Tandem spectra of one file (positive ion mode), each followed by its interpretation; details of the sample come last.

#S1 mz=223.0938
m/z 55.0547 I 82 C4H7+
m/z 56.9650 I 302
m/z 67.0543 I 161 C5H7+
m/z 69.0338 I 70 C4H5O+
m/z 73.0468 I 94
m/z 79.0544 I 142 C6H7+
m/z 81.0698 I 139 C6H9+
m/z 84.9599 I 113
m/z 91.0544 I 72 C7H7+
m/z 107.0858 I 81 C8H11+
m/z 123.0808 I 96 C8H11O+
m/z 135.1163 I 81
m/z 149.0244 I 174
m/z 185.7739 I 103
m/z 223.0952 I 999 C10H16NaO4+ precursor
Ion C10H16NaO4+, likely [M+Na]+ of C10H16O4; structure open. This ion alone may not settle the call. Estimated probability 0.90. The spectrum may be mixed. It comes off at 5.3 min. CE 60.

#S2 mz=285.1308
m/z 55.0544 I 175 C4H7+
m/z 56.9649 I 242
m/z 59.9305 I 218
m/z 67.0542 I 345 C5H7+
m/z 69.0700 I 274 C5H9+
m/z 79.0545 I 239 C6H7+
m/z 81.0698 I 219 C6H9+
m/z 84.9600 I 276
m/z 91.0543 I 222 C7H7+
m/z 95.0856 I 437 C7H11+
m/z 96.9741 I 155
m/z 121.0630 I 254 C6H10NaO+
m/z 123.0418 I 999 C5H8NaO2+
m/z 123.1162 I 194 C9H15+
m/z 137.0575 I 432 C6H10NaO2+
m/z 149.9627 I 209
m/z 151.0587 I 185
m/z 155.0685 I 466 C6H12NaO3+
m/z 190.9648 I 276
m/z 197.0789 I 585 C8H14NaO4+
m/z 208.9844 I 247
m/z 211.0949 I 435 C9H16NaO4+
m/z 223.1798 I 171
m/z 223.2020 I 198
m/z 234.0734 I 202
m/z 285.1320 I 775 C12H22NaO6+ precursor
Ion formula probably C12H22NaO6+. Estimated probability 0.78. It comes off at 5.3 min. CE 60.

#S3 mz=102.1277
m/z 56.0497 I 9
m/z 57.0701 I 38 C4H9+
m/z 58.0653 I 130 C3H8N+
m/z 60.0447 I 7
m/z 72.0808 I 48 C4H10N+
m/z 74.0601 I 36
m/z 74.0965 I 215 C4H12N+
m/z 84.0443 I 7
m/z 84.0810 I 5
m/z 85.0283 I 24
m/z 102.1278 I 999 C6H16N+ precursor
Tentatively Triethylamine, CCN(CC)CC (C6H15N, [M+H]+). Class: Organonitrogen compounds. Estimated probability 0.62. It comes off at 5.3 min. CE 60.
Possible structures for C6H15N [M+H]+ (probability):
Triethylamine, CCN(CC)CC (62%)
something else (38%)

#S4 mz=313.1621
m/z 58.0653 I 29
m/z 67.0543 I 21
m/z 80.0234 I 57
m/z 95.0471 I 45 C4H8NaO+
m/z 123.0418 I 287 C5H8NaO2+
m/z 137.0578 I 37
m/z 138.0654 I 74
m/z 181.0838 I 999 C8H14NaO3+
m/z 183.0631 I 197 C7H12NaO4+
m/z 195.0994 I 48 C9H16NaO3+
m/z 237.1102 I 28
m/z 255.1198 I 49 C11H20NaO5+
m/z 283.1155 I 30
m/z 313.1631 I 192 C14H26NaO6+ precursor
Ion C14H26NaO6+, likely [M+Na]+ of C14H26O6; structure open. Estimated probability 0.88. It comes off at 5.3 min. CE 60.

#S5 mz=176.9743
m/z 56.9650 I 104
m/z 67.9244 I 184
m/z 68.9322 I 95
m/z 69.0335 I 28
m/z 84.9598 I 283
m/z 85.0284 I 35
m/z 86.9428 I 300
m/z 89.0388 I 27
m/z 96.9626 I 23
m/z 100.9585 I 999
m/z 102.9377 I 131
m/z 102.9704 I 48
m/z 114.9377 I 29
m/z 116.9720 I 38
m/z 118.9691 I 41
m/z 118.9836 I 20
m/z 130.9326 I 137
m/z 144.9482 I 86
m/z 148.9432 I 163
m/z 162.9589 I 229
Reads as inorganic or metal-containing ion. Estimated probability 0.80. It comes off at 5.3 min. CE 60.

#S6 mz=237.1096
m/z 55.0545 I 174 C4H7+
m/z 56.9650 I 204
m/z 57.0699 I 149 C4H9+
m/z 59.0495 I 137 C3H7O+
m/z 60.0568 I 121
m/z 63.0267 I 120
m/z 69.0701 I 155 C5H9+
m/z 73.0469 I 241
m/z 84.9599 I 213
m/z 87.1016 I 129
m/z 91.0577 I 283
m/z 92.1228 I 151
m/z 93.0703 I 242 C7H9+
m/z 95.0493 I 169 C6H7O+
m/z 107.0860 I 234 C8H11+
m/z 109.1012 I 138 C8H13+
m/z 123.0417 I 980 C5H8NaO2+
m/z 185.0089 I 147
m/z 237.1097 I 999 C11H18NaO4+ precursor
Ion C11H18NaO4+, likely [M+Na]+ of C11H18O4; structure open. This scan alone may not settle the call. Estimated probability 0.72. It comes off at 5.3 min. CE 60.

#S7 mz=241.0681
m/z 55.0544 I 262 C4H7+
m/z 58.0344 I 98
m/z 67.0544 I 296 C5H7+
m/z 67.9742 I 124
m/z 69.0698 I 127 C5H9+
m/z 79.0544 I 294 C6H7+
m/z 81.0702 I 174 C6H9+
m/z 81.1015 I 114
m/z 83.0104 I 115 C2H4NaO2+
m/z 91.0545 I 174 C7H7+
m/z 93.0701 I 203 C7H9+
m/z 95.0489 I 194 C6H7O+
m/z 95.0855 I 184 C7H11+
m/z 107.0853 I 200
m/z 111.0810 I 216 C7H11O+
m/z 121.0661 I 147
m/z 121.1012 I 184
m/z 123.0803 I 210 C8H11O+
m/z 147.8664 I 133
m/z 159.0658 I 623 C7H11O4+
m/z 181.0477 I 999 C7H10NaO4+
m/z 183.2029 I 168
m/z 192.0452 I 130
m/z 241.0692 I 555 C9H14NaO6+ precursor
[M+Na]+ of C9H14O6, probably triacetin, CC(=O)OCC(COC(C)=O)OC(C)=O. Estimated probability 0.70. It comes off at 5.3 min. CE 60.
Possible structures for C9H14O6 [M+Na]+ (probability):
triacetin, CC(=O)OCC(COC(C)=O)OC(C)=O (70%)
something else (30%)

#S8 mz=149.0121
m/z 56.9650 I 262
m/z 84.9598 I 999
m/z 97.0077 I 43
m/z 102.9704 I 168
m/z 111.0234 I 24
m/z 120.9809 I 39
Probably not a sample metabolite as such: calcium adduct ion, CaC3H9O4+. Estimated probability 0.72. It comes off at 5.3 min. CE 60.

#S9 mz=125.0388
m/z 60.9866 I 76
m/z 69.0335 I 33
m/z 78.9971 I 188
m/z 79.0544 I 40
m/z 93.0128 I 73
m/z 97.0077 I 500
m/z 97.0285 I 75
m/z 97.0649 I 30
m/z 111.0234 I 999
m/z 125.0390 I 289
Probably not a sample metabolite as such: aluminium adduct ion, AlC2H10O4+. Estimated probability 0.86. It comes off at 5.3 min. CE 60.

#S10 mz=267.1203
m/z 56.9650 I 69
m/z 91.0543 I 31
m/z 95.0492 I 32
m/z 95.0855 I 22
m/z 98.9753 I 115
m/z 105.0334 I 27
m/z 116.9864 I 65
m/z 123.0417 I 43 C5H8NaO2+
m/z 123.0808 I 20
m/z 125.0213 I 54 C4H6NaO3+
m/z 150.0657 I 39
m/z 161.0967 I 27
m/z 193.0838 I 999 C9H14NaO3+
m/z 207.1005 I 26
m/z 239.0443 I 52
m/z 249.1133 I 49
m/z 265.0464 I 24
m/z 267.1207 I 370 C12H20NaO5+ precursor
Ion C12H20NaO5+, likely [M+Na]+ of C12H20O5; structure open. Estimated probability 0.85. It comes off at 5.3 min. CE 60.

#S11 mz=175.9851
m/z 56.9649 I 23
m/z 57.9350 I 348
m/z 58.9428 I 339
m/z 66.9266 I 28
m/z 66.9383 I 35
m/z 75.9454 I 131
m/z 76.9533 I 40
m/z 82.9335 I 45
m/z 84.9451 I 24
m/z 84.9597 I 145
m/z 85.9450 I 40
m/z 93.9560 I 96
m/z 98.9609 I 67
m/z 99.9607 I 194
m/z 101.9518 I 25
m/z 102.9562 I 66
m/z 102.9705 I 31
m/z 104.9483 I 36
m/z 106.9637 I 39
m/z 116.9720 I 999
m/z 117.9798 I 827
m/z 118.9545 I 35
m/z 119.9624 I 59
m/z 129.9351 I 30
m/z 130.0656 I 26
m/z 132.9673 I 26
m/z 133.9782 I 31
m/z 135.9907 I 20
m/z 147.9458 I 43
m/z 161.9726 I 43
Reads as inorganic or metal-containing ion. Estimated probability 0.80. It comes off at 5.3 min. CE 60.

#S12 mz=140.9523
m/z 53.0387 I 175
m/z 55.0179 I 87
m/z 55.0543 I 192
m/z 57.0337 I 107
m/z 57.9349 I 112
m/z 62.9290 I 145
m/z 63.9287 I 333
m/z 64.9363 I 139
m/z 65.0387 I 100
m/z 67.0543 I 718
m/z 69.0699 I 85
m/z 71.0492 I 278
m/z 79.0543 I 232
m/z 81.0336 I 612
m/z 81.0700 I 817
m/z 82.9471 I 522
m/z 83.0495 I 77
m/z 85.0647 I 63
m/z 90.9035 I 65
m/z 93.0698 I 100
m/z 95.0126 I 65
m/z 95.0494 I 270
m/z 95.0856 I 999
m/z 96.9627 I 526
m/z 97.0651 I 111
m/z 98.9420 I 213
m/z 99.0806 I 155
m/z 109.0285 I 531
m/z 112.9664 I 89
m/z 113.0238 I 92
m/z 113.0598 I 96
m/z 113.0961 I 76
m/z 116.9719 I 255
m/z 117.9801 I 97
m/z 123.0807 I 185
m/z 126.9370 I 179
Mass differences fit C2H2O to 98.9420, CO2 to 96.9627. It comes off at 5.3 min. CE 60.

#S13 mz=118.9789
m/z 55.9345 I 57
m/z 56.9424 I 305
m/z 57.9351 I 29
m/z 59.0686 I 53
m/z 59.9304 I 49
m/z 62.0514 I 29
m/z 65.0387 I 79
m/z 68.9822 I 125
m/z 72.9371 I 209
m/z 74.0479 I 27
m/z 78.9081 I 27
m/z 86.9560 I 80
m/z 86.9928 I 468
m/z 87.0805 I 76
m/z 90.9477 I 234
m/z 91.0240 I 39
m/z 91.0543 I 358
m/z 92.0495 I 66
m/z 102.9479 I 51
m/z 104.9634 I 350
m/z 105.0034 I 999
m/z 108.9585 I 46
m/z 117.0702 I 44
Mass differences fit C2H4 to 90.9477, C2H6O to 72.9371. It comes off at 5.3 min. CE 60.

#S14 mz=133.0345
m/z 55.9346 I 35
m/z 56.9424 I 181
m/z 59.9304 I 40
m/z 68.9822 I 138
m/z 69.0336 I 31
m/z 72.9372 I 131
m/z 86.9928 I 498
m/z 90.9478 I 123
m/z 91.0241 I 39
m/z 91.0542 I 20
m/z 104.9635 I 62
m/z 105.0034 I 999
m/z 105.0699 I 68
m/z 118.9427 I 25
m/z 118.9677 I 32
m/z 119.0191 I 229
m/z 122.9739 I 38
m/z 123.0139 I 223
Probably not a sample metabolite as such: magnesium adduct ion, MgC3H9O4+. Estimated probability 0.97. It comes off at 5.3 min. CE 60.

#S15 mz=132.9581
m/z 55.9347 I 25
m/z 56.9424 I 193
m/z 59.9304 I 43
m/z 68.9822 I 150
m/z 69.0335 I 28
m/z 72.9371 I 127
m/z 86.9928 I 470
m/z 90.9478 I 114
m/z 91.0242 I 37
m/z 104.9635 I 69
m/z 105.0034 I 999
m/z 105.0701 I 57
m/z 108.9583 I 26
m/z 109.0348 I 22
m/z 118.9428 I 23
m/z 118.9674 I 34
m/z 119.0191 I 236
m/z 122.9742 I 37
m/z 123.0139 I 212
Unassigned. The spectrum may be mixed. It comes off at 5.3 min. CE 60.

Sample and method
Organism: Cormus domestica
Mass spectrometer: Thermo Q Exactive Orbitrap
Extract: ethanol:water 4:1
Time: T1 (harvest ripening stage 1)
Method: positive mode, data-dependent top5 MS2
Material: fruit
This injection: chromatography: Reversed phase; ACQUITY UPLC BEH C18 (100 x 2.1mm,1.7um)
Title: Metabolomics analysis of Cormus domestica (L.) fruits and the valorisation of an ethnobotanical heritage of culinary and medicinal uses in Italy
